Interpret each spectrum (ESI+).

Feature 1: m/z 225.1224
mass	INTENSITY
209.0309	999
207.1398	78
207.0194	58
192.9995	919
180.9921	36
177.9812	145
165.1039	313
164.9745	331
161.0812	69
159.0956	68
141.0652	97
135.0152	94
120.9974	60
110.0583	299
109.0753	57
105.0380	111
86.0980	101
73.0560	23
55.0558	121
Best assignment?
Ion formula C11H17N2O3+; adduct and structure open. This ion alone may not settle the call. Much of the strong signal is not assigned to this ion. RT 431 s.

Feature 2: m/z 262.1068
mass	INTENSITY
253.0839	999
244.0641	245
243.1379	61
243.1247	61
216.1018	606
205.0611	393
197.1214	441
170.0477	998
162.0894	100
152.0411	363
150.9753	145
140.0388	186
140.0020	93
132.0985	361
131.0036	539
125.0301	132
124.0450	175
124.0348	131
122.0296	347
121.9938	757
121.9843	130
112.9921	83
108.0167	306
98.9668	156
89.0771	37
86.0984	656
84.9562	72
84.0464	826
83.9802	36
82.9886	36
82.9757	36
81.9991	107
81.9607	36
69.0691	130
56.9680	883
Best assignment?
Precursor loses CH2O2 to 216.1018. Small ions: 69.0691 C5H9+. No confident formula. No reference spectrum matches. RT 431 s.

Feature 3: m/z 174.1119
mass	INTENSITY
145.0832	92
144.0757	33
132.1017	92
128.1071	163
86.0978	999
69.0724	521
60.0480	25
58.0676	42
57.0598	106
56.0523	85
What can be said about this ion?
Ion formula C8H16NO3+; adduct and structure open. This ion alone may not settle the call. RT 432 s.

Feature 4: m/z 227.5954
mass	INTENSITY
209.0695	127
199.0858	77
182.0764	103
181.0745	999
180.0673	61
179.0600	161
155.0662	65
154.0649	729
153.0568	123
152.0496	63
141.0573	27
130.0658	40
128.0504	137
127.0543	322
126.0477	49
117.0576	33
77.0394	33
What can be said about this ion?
No confident formula. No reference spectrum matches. RT 433 s.

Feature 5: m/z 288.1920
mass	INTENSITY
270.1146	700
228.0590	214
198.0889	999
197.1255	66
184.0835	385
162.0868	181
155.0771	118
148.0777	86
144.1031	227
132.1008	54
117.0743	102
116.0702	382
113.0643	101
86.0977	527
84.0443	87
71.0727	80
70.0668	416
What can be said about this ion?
Small ions: 144.1031 C7H14NO2+, 116.0702 C5H10NO2+, 84.0443 C4H6NO+. No confident formula. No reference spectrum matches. RT 434 s.

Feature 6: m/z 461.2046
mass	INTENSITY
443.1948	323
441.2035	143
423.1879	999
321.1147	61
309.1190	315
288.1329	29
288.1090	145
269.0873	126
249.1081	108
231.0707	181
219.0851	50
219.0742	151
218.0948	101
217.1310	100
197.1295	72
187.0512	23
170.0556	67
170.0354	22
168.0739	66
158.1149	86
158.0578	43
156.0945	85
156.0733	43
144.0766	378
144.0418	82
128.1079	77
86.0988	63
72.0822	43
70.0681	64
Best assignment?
Precursor loses H2O to 443.1948. Small ions: 128.1079 C7H14NO+. No confident formula. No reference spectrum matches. RT 436 s.

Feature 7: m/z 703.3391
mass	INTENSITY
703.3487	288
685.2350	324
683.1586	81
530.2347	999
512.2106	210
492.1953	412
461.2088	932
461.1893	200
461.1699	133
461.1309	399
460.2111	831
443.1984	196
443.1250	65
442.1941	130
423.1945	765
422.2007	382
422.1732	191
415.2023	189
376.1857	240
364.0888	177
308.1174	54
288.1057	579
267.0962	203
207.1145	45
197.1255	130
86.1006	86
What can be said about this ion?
No confident formula. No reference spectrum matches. RT 436 s.

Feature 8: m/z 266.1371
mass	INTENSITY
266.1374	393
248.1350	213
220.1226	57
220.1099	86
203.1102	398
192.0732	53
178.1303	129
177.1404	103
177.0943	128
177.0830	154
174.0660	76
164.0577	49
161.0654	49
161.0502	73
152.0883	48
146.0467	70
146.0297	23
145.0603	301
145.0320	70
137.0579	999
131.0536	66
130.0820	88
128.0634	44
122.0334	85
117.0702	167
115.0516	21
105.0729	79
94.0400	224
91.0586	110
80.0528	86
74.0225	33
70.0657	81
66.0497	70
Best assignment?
Ion formula probably C14H20NO4+. Much of the strong signal is not assigned to this ion. RT 438 s.

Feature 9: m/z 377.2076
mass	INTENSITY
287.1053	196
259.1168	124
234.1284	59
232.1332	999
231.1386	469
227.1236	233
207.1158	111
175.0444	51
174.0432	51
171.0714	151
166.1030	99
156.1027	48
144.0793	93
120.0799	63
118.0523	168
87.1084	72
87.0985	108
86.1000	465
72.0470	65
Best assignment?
Ion formula probably C16H30N3O7+. The selected precursor is its M+1 isotope peak. Confidence 0.72. RT 438 s.

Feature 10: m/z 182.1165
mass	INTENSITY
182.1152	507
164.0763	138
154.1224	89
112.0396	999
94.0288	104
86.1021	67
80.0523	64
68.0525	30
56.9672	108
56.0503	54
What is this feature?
Ranked ion formulas (unconfirmed): C10H16NO2+ (score 0.61, explains 53%). If right, neutral C10H15NO2, [M+H]+. If C10H16NO2+: fragments: 154.1224 C9H16NO+, 112.0396 C5H6NO2+, 94.0288 C5H4NO+, 56.0503 C3H6N+. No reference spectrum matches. RT 439 s.

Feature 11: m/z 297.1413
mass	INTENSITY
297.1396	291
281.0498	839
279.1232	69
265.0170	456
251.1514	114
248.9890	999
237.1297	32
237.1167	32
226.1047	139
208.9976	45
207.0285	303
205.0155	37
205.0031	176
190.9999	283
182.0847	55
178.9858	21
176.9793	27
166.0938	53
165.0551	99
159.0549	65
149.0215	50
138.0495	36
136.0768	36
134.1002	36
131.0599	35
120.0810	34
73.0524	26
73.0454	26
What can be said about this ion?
Reads as siloxane background ion. Confidence 0.95. RT 440 s.

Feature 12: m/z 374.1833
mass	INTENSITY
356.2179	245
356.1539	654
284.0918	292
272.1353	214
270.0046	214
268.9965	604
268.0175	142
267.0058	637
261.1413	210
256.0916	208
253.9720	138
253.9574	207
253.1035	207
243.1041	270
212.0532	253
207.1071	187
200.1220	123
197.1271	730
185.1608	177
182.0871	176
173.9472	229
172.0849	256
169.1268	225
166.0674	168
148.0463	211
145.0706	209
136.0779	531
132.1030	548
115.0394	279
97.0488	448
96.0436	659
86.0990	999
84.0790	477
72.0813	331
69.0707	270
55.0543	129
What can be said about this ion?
Small ions: 132.1030 C6H14NO2+, 115.0394 C5H7O3+, 72.0813 C4H10N+, 69.0707 C5H9+, 55.0543 C4H7+. No confident formula. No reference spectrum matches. RT 440 s.

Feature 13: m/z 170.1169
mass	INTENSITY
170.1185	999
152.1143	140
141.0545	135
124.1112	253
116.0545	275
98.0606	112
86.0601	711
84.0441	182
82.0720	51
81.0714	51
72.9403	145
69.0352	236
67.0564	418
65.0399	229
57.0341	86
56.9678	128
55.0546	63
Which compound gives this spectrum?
Likely formula C9H15NO2 ([M+H]+, ion C9H16NO2+). RT 442 s.

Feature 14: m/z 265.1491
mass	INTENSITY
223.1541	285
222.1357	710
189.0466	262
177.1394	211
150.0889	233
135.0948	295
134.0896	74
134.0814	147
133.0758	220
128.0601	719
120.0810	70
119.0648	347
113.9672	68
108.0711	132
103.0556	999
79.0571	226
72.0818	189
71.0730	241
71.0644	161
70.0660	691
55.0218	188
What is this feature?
Small ions: 134.0814 C5H12NO3+, 133.0758 C8H9N2+, 120.0810 C8H10N+, 72.0818 C4H10N+, 70.0660 C4H8N+. Commonly read as 70.0660 (proline immonium), though other structures fit. No confident formula. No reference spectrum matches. RT 442 s.

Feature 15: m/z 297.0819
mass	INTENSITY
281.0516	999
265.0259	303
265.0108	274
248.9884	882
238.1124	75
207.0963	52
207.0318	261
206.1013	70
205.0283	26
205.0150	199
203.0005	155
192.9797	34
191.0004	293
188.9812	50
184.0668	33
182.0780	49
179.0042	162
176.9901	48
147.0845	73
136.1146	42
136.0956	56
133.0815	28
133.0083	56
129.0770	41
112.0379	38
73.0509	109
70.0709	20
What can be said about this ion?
Reads as siloxane background ion. This scan alone may not settle the call. Confidence 0.93. RT 442 s.

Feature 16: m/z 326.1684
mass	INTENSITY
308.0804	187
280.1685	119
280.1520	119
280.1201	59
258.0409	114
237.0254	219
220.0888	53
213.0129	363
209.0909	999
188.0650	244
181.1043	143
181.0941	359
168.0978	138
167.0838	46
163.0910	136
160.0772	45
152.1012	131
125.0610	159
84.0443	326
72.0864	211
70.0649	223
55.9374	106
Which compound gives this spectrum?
Ion formula probably C15H24N3O5+. This scan alone may not settle the call. RT 442 s.

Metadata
Source given for the study: vinegar
Mass spectrometer: Agilent 5977B,  TripleTOF5600
Material: commercial vinegar
Project: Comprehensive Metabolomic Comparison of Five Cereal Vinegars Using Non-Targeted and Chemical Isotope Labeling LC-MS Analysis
